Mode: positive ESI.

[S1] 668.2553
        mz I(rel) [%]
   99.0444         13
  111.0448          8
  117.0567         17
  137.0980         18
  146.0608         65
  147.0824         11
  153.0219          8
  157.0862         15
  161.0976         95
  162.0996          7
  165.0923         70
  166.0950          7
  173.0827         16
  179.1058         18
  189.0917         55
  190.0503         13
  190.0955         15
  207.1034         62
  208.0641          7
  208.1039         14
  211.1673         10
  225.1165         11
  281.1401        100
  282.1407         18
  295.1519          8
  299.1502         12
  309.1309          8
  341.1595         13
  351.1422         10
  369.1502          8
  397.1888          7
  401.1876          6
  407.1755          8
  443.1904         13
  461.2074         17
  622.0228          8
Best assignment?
Tentative composition C31H42NO15+. Confidence 0.80. Elutes at 4.0 min.
Peaks:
99.0444 C5H7O2+
111.0448 C6H7O2+
137.0980 C9H13O+
146.0608 C9H8NO+
147.0824 C10H11O+
157.0862 C8H13O3+
161.0976 C11H13O+
165.0923 C10H13O2+
173.0827 C8H13O4+
189.0917 C12H13O2+
190.0503 C10H8NO3+
207.1034 C12H15O3+
225.1165 C15H15NO+•
281.1401 C15H21O5+
295.1519 C23H19+
299.1502 C15H23O6+
309.1309 C23H17O+
351.1422 C25H19O2+
397.1888 C20H29O8+
443.1904 C28H27O5+
461.2074 C21H33O11+

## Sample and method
Source given for the study: food metagenome
Acquired on: maXis
Study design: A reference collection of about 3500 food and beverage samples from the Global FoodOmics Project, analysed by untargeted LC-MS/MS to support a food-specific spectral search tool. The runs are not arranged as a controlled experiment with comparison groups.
This injection: method: C18 RP-UHPLC, Bruker maXis Impact Q-TOF, positive mode LC-MS/MS; extract: ethanol; material: food and beverage
Dataset: Global Foodomics dataset 3500
